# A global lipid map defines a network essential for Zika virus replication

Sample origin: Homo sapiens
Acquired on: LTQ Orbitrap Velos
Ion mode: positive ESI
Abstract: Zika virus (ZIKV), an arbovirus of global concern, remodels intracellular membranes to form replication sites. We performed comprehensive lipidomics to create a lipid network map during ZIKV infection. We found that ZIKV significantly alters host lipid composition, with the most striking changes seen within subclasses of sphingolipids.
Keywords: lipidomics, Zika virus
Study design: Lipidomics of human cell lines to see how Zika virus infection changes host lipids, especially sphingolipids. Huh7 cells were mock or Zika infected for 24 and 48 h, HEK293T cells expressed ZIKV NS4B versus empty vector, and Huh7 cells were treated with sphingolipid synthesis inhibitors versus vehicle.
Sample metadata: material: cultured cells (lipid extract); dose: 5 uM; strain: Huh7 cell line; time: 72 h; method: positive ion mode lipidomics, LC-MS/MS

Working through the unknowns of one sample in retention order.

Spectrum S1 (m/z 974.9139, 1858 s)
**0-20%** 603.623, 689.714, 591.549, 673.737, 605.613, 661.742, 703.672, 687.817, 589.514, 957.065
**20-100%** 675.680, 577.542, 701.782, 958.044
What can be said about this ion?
Ion formula probably C62H120NO6+.

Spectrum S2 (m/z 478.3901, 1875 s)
**0-20%** 420.353, 418.307 [C26H42O4+•], 461.523, 460.336, 348.985, 437.116, 419.131, 443.324, 361.023, 279.100, 447.239, 366.285, 434.403
**20-100%** 391.360 [C26H47O2+ (loss of C3H5NO2)]
What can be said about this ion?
Ion formula probably C29H52NO4+. (p = 0.84)

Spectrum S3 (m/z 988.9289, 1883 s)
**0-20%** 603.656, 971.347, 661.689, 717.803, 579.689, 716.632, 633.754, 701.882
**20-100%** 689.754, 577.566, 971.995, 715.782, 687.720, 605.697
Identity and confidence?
Likely formula C63H118O6 ([M+NH4]+, ion C63H122NO6+).

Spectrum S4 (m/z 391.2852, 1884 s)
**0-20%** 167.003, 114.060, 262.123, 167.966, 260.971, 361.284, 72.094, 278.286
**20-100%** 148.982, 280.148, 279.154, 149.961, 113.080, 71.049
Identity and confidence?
Ion formula probably C24H39O4+. Much of the strong signal is not assigned to this ion.

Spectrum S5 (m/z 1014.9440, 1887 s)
**0-20%** 631.606 [C42H79O3+], 687.812, 689.725, 713.725, 743.756, 717.751 [C49H97O2+], 605.635, 741.703, 979.965, 629.545, 604.490
**20-100%** 715.697 [C48H91O3+], 603.548, 997.955
Best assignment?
Ion formula C65H124NO6+; adduct and structure open. This scan alone may not settle the call. (p = 0.97)

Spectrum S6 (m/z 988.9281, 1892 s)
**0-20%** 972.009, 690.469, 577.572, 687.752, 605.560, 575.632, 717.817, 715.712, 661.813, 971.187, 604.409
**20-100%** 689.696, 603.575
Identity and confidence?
Ion formula probably C63H122NO6+.

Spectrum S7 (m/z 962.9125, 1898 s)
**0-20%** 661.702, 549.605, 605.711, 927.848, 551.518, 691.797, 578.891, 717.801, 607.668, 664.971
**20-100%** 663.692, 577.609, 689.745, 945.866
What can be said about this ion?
Ion formula probably C61H120NO6+. (p = 0.78)

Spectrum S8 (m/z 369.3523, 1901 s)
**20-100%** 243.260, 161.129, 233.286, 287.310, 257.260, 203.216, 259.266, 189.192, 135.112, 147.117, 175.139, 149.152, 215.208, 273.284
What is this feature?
Ion formula C27H45+; adduct and structure open. This scan alone may not settle the call. Much of the strong signal is not assigned to this ion.

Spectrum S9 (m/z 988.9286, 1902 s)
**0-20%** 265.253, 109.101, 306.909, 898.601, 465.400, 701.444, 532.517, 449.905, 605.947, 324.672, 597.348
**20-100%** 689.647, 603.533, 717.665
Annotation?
Ion formula C63H122NO6+; adduct and structure open.

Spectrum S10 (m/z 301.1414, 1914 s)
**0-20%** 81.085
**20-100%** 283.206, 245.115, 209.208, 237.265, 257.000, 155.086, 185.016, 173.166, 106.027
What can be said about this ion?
Ion formula probably C16H22NaO4+. This scan alone may not settle the call.

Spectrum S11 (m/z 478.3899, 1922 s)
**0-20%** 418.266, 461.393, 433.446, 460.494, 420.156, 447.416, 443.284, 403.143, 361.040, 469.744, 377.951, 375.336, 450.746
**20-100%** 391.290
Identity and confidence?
Ion formula probably C29H52NO4+. This scan alone may not settle the call. Much of the strong signal is not assigned to this ion.

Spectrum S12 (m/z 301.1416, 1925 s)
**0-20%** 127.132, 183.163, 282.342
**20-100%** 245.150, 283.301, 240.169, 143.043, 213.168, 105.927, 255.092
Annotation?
Ion formula probably C16H22NaO4+. This scan alone may not settle the call.

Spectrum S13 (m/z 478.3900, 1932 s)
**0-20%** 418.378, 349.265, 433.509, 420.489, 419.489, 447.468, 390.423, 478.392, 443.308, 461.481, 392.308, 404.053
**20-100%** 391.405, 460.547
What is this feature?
Ion formula probably C29H52NO4+. This scan alone may not settle the call. Much of the strong signal is not assigned to this ion.

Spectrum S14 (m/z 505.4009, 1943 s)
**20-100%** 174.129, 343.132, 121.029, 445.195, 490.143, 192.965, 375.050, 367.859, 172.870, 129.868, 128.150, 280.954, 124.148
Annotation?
Ion formula probably C30H53N2O4+.

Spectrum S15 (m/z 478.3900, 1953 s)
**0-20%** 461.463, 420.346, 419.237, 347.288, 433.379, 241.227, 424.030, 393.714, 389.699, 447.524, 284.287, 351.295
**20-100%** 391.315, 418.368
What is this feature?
Ion formula probably C29H52NO4+. Much of the strong signal is not assigned to this ion.

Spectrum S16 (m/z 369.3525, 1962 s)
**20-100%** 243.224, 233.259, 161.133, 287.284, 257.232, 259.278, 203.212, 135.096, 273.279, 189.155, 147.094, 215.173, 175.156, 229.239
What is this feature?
Ion formula C27H45+; adduct and structure open. This scan alone may not settle the call. Much of the strong signal is not assigned to this ion.

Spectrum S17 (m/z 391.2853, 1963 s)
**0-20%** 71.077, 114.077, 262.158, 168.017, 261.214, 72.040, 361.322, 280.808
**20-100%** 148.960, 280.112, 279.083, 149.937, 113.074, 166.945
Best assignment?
Ion formula probably C24H39O4+. This scan alone may not settle the call. Much of the strong signal is not assigned to this ion.

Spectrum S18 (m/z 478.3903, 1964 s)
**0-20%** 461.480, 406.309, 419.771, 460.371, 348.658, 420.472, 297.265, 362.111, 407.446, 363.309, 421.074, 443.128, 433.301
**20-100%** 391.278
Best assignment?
Ion formula probably C29H52NO4+. This scan alone may not settle the call. Much of the strong signal is not assigned to this ion.

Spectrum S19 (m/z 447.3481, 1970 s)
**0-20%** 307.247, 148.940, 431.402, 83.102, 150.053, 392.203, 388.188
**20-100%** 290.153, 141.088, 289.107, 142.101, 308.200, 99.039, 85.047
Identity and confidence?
Ion formula probably C28H47O4+. Much of the strong signal is not assigned to this ion.

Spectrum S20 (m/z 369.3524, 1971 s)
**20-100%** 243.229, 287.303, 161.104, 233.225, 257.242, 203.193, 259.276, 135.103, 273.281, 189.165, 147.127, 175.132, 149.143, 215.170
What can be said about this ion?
Ion formula C27H45+; adduct and structure open. This scan alone may not settle the call. Much of the strong signal is not assigned to this ion.

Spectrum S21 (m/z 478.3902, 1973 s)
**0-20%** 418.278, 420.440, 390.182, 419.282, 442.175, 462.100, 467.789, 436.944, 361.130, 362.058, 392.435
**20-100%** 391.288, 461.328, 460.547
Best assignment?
Ion formula probably C29H52NO4+.

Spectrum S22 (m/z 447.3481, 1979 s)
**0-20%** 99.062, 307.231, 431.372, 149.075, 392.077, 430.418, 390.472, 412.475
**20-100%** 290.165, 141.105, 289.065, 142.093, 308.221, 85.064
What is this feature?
Ion formula probably C28H47O4+. Much of the strong signal is not assigned to this ion.

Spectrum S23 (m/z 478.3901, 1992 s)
**0-20%** 460.521, 418.417, 420.364, 433.409, 461.435, 349.076, 443.139, 447.482, 419.239, 423.364, 408.365, 442.505, 392.174
**20-100%** 391.326 [C28H41N+•]
What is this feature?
Ion formula probably C29H52NO4+. This scan alone may not settle the call. (p = 0.72).
Ranked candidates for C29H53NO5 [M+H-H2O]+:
- Orlistat, CCCCCCCCCCCC(CC1OC(=O)C1CCCCCC)OC(=O)C(CC(C)C)NC=O 24%
- none of these 76%

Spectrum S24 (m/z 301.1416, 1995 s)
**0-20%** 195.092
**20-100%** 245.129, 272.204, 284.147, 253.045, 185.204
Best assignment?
Ion formula C16H22NaO4+; adduct and structure open. This scan alone may not settle the call. Much of the strong signal is not assigned to this ion.

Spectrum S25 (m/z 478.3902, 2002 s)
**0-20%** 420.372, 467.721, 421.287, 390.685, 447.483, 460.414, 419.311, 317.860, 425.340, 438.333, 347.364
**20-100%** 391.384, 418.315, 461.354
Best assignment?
Ion formula probably C29H52NO4+.

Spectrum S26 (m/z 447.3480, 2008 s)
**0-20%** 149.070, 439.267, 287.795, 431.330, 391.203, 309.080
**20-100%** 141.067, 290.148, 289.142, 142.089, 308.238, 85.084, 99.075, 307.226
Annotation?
Ion formula probably C28H47O4+. This scan alone may not settle the call. Much of the strong signal is not assigned to this ion.

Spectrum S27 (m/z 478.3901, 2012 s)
**0-20%** 460.420, 447.461, 461.428, 420.462, 437.168, 433.420, 349.128, 392.085, 241.109, 419.306, 455.240, 359.262
**20-100%** 391.309 [C24H41NO3+•], 418.377
Identity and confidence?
Ion formula probably C29H52NO4+. (p = 0.54)

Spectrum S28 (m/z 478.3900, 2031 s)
**0-20%** 418.368 [C27H48NO2+ (loss of C2H4O2)], 447.350 [C28H47O4+ (loss of CH5N)], 460.357 [C29H48O4+•], 461.251, 438.066, 442.809, 397.478, 363.149, 437.102, 408.916, 362.250, 340.362, 240.992
**20-100%** 391.383
Best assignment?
Ion formula probably C29H52NO4+. (p = 0.84)

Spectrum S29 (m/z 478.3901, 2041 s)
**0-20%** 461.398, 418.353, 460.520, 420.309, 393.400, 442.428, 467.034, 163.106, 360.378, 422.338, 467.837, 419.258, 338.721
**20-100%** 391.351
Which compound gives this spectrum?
Ion formula probably C29H52NO4+. This scan alone may not settle the call. Much of the strong signal is not assigned to this ion.
